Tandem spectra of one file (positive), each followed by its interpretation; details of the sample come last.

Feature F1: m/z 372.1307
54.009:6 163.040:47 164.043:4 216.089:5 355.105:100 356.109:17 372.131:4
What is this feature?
The ion is C16H22NO9+. This scan alone may not settle the call.

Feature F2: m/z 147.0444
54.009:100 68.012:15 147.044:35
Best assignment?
Tentative composition C9H7O2+.

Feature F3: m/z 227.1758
55.054:47[C4H7+] 100.113:100[C6H14N+] 181.069:60
What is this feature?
Ion C12H23N2O2+, likely [M+H]+ of C12H22N2O2; structure open.

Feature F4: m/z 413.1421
119.034:14 136.061:100 162.041:64 281.099:67[C10H13N6O4+]
Annotation?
[M+H]+ of C15H20N6O8, probably N6-Threonylcarbamoyladenosine, CC(O)C(NC(=O)Nc1ncnc2c1ncn2C1OC(CO)C(O)C1O)C(=O)O. Likely class: Purine nucleosides.
Chance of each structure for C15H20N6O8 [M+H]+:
  76% N6-Threonylcarbamoyladenosine, CC(O)C(NC(=O)Nc1ncnc2c1ncn2C1OC(CO)C(O)C1O)C(=O)O
  24% something else

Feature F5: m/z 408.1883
70.065:12[C4H8N+] 103.054:4 112.087:3 116.070:9[C5H10NO2+] 120.081:100[C8H10N+] 130.098:4[C5H12N3O+] 158.093:16[C6H12N3O2+] 162.092:24[C10H12NO+] 175.119:28[C6H15N4O2+] 190.088:8 364.200:94[C17H26N5O4+ (loss of CO2)] 408.190:23[C18H26N5O6+ precursor]
Which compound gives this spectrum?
Tentative composition C18H26N5O6+.

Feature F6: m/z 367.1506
115.054:20[C9H7+] 118.065:70[C8H8N+] 130.065:60[C9H8N+] 132.080:25[C9H10N+] 137.024:20[C7H5O3+] 143.073:22[C10H9N+•] 144.080:62[C10H10N+] 146.059:100[C9H8NO+] 156.080:49[C11H10N+] 168.080:27 170.061:27[C11H8NO+] 183.091:22[C12H11N2+] 188.071:97[C11H10NO2+] 229.098:68[C13H13N2O2+] 258.112:23[C15H16NO3+] 276.123:23[C15H18NO4+ (loss of C2H5NO3)] 332.113:59[C17H18NO6+ (loss of H2O + NH3)] 349.141:66[C17H21N2O6+ (loss of H2O)] 367.152:18[C17H23N2O7+ precursor]
What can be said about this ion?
Likely 1-beta-D-Glucopyranosyl-L-tryptophan, NC(Cc1cn(C2OC(CO)C(O)C(O)C2O)c2ccccc12)C(=O)O or a close isomer (C17H22N2O7, [M+H]+).
Chance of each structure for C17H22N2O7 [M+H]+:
  30% Tryptophan 2-C-mannoside, NC(Cc1c(C2OC(CO)C(O)C(O)C2O)[nH]c2ccccc12)C(=O)O
  22% 1-beta-D-Glucopyranosyl-L-tryptophan, NC(Cc1cn(C2OC(CO)C(O)C(O)C2O)c2ccccc12)C(=O)O
  3% O=C(O)C1Cc2c([nH]c3ccccc23)C(C(O)C(O)C(O)C(O)CO)N1
  45% something else

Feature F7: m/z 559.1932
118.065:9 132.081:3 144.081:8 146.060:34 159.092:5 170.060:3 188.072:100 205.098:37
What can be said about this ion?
Candidate ion formulas, none certain: C27H31N2O11+ 0.17. Small ions: 144.081 C10H10N+, 118.065 C8H8N+.

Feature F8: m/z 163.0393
63.023:53[C5H3+] 89.039:100[C7H5+ (loss of C2H2O3)]
Annotation?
Ion C9H7O3+, likely [M+H]+ of C9H6O3; structure open.

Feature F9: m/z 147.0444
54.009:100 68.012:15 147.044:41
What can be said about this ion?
The ion is C9H7O2+. This scan alone may not settle the call.

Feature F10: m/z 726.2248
54.009:4 163.040:44[C9H7O3+ caffeoyl acylium] 164.043:3 216.089:5 355.105:100[C19H17NO6+•] 356.108:17 709.198:4
Annotation?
[2M+NH4]+ of C16H18O9, probably Chlorogenic Acid, O=C(C=Cc1ccc(O)c(O)c1)OC1CC(O)(C(=O)O)CC(O)C1O. This ion alone may not settle the call.

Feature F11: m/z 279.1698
91.055:41[C7H7+] 98.060:3 120.081:4[C8H10N+] 126.091:13[C7H12NO+] 149.024:5[C8H5O3+] 176.108:100[C11H14NO+] 261.161:3 279.172:43[C15H23N2O3+ precursor]
Best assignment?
Ion C15H23N2O3+, likely [M+H]+ of C15H22N2O3; structure open. Likely class: Carboxylic acids and derivatives.
Chance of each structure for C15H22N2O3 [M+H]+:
  18% O=C(O)CCCNCCCNC(=O)Cc1ccccc1 (in silico)
  82% something else

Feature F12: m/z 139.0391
65.039:40[C5H5+ (loss of C2H2O3)] 93.034:9[C6H5O+ (loss of CH2O2)] 121.029:100[C7H5O2+ (loss of H2O)]
Best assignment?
Tentatively Salicylic acid, O=C(O)c1ccccc1O (C7H6O3, [M+H]+).
Chance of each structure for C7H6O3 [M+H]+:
  55% Salicylic acid, O=C(O)c1ccccc1O
  4% 4-oxocyclohexa-1,5-diene-1-carboxylic acid, O=C1C=CC(C(=O)O)=CC1
  41% something else

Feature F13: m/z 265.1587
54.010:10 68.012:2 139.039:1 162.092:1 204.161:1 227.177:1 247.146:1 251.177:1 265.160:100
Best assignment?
Candidate ion formulas, none certain: C19H21O+ 0.83; C11H25N2O3S+ 0.17.

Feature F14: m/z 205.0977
65.039:4 77.039:5[C6H5+] 89.039:7[C7H5+] 90.047:4 91.055:21[C7H7+] 115.055:49[C9H7+ (loss of C2H6N2O2)] 116.056:6 117.059:33 118.066:73[C8H8N+ (loss of C3H5NO2)] 130.065:16[C9H8N+ (loss of C2H5NO2)] 132.081:16[C9H10N+ (loss of C2H3NO2)] 142.066:17[C10H8N+ (loss of CH5NO2)] 143.074:27[C10H9N+•] 144.081:27[C10H10N+ (loss of CH3NO2)] 146.061:100 159.093:11[C10H11N2+ (loss of CH2O2)] 170.061:11[C11H8NO+ (loss of H2O + NH3)] 188.073:82
Identity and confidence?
The ion is C11H13N2O2+. Likely class: Indoles and derivatives.

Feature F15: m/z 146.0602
91.054:59[C7H7+ (loss of C2HNO)] 117.057:41[C8H7N+•] 118.065:100[C8H8N+ (loss of CO)]
Best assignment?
The ion is C9H8NO+. May be an in-source fragment.

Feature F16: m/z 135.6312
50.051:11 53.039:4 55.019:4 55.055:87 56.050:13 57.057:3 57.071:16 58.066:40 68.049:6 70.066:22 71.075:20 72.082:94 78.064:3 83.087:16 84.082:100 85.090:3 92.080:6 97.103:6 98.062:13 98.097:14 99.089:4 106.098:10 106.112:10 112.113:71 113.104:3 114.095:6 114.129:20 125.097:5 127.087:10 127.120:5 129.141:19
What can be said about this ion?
Unassigned.
